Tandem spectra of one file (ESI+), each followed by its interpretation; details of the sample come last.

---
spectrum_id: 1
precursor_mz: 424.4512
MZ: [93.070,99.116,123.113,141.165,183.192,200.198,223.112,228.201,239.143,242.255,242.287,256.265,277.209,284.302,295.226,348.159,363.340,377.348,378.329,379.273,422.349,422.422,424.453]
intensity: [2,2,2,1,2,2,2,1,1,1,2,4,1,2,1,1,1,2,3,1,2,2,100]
Best ion formula, uncertain: C28H58NO+. Eluted at 10.0 min.

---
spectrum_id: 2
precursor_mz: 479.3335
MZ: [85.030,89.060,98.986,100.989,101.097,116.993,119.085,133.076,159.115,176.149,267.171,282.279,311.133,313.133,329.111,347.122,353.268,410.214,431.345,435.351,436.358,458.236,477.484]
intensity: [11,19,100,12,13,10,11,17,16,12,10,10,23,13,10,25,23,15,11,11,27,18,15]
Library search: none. No confident formula. By mass alone: 101.097 C6H13O+, 89.060 C4H9O2+. Eluted at 10.1 min.

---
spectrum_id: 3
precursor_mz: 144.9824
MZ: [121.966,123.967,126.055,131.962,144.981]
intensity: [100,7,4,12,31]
Reads as inorganic or metal-containing ion. Eluted at 9.7 min.

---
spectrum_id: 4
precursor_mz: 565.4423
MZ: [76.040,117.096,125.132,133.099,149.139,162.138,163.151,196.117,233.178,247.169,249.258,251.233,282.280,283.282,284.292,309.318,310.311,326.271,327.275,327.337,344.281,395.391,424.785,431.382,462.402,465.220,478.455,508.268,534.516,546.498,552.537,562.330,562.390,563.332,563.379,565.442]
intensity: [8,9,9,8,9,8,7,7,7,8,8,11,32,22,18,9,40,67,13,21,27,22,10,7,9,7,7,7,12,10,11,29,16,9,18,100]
Best ion formula, uncertain: C32H62NaO6+. Another ion of the same compound would help confirm this. Much of the strong signal is not assigned to this ion. Eluted at 9.8 min.

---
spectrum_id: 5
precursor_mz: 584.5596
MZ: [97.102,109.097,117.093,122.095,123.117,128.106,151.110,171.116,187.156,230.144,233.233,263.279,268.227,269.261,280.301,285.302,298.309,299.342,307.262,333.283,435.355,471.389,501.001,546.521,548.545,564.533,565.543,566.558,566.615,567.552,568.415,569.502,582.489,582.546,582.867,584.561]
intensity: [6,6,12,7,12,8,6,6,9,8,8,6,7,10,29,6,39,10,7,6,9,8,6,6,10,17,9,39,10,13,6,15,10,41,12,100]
Best ion formula, uncertain: C36H74NO4+. This scan alone may not settle the call. Eluted at 9.9 min.

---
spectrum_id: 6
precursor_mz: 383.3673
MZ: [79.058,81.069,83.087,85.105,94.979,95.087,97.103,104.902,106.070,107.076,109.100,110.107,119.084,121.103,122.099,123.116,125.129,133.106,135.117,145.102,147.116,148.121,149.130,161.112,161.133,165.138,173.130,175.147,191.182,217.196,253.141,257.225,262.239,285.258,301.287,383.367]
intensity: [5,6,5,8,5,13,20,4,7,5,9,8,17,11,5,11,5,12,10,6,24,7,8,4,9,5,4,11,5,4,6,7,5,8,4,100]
Best ion formula, uncertain: C28H47+. Eluted at 9.9 min.

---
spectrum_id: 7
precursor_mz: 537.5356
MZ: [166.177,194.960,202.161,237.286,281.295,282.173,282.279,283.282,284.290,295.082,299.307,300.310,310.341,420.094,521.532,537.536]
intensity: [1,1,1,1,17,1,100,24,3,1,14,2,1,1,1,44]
[M+H]+ of C34H68N2O2; a weak lead is N-[2-(hexadecanoylamino)ethyl]hexadecanamide, CCCCCCCCCCCCCCCC(=O)NCCNC(=O)CCCCCCCCCCCCCCC or something close to it. Class: Fatty Acyls. Eluted at 10.5 min.
Ranked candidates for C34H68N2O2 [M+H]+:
- N-[2-(hexadecanoylamino)ethyl]hexadecanamide, CCCCCCCCCCCCCCCC(=O)NCCNC(=O)CCCCCCCCCCCCCCC: 0.68
- not listed: 0.32

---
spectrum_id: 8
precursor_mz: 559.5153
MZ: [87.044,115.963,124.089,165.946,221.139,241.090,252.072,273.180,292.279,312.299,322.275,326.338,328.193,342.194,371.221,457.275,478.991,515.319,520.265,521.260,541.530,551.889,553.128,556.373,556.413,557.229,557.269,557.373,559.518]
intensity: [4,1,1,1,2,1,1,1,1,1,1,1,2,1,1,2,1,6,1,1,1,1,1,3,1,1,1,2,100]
The ion is C34H68N2NaO2+. Another ion of the same compound would help confirm this. Eluted at 10.4 min.

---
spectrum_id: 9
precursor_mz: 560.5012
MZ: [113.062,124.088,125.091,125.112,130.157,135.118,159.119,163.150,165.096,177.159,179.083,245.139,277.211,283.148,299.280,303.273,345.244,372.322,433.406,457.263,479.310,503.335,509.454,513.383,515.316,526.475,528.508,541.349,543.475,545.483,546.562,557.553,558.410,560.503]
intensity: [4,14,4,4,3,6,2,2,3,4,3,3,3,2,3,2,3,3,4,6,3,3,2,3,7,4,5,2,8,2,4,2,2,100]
Best ion formula, uncertain: C36H66NO3+. This scan alone may not settle the call. Eluted at 9.9 min.

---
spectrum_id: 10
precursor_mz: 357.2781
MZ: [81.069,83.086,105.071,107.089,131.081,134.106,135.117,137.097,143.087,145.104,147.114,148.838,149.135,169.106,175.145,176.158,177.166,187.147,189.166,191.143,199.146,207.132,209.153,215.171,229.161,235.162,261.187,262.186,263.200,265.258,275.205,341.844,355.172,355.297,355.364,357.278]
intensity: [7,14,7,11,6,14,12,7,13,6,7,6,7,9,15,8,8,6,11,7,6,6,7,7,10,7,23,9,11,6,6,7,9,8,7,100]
Best ion formula, uncertain: C24H37O2+. Eluted at 9.7 min.

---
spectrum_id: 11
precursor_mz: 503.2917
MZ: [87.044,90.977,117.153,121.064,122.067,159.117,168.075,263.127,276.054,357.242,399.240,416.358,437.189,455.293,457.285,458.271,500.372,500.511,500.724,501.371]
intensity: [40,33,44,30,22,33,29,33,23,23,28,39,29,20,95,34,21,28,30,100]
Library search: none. No confident formula. Precursor loses CH3NO to 458.271. By mass alone: 159.117 C12H15+, 87.044 C4H7O2+. Eluted at 10.3 min.

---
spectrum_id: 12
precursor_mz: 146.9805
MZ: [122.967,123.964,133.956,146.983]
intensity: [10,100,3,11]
Reads as inorganic or metal-containing ion. Eluted at 10.0 min.

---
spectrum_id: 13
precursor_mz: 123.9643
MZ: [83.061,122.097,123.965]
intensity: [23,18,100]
Reads as inorganic or metal-containing ion. This scan alone may not settle the call. Eluted at 10.0 min.

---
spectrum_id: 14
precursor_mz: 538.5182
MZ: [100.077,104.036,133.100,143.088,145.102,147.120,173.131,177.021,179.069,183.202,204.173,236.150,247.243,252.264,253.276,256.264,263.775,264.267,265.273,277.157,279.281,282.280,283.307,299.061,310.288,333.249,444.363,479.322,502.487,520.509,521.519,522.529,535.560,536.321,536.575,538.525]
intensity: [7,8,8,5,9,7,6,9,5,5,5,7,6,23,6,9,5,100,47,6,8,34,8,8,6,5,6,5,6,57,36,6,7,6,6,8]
The ion is C34H68NO3+. Eluted at 9.8 min.

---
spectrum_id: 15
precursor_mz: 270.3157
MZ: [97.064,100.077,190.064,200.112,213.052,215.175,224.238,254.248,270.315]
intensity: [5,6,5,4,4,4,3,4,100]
Best ion formula, uncertain: C18H40N+. Eluted at 9.7 min.

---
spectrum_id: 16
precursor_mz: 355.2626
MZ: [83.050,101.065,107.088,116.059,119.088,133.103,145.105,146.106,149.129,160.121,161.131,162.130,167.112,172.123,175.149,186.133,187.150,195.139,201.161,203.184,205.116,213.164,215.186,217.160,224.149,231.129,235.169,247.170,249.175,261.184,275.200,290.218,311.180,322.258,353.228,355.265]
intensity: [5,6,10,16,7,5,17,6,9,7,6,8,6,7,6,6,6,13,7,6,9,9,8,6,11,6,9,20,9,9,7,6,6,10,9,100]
The ion is C24H35O2+. Eluted at 10.0 min.

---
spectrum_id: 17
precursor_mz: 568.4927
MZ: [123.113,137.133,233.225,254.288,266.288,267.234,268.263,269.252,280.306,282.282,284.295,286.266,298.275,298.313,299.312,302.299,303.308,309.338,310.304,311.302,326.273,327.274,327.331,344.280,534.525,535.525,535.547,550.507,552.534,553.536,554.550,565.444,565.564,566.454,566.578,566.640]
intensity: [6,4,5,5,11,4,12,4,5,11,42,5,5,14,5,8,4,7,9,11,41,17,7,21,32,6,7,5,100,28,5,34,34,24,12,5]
The ion is C34H66NO5+. This scan alone may not settle the call. Much of the strong signal is not assigned to this ion. Eluted at 9.8 min.

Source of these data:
Source: Homo sapiens
MS platform: maXis impact HD
Material: stool (fecal swab)
Extract: 90% ethanol-water
Method: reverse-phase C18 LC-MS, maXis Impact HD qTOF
Dataset: American Gut Phase 1 - Metabolomics
MassIVE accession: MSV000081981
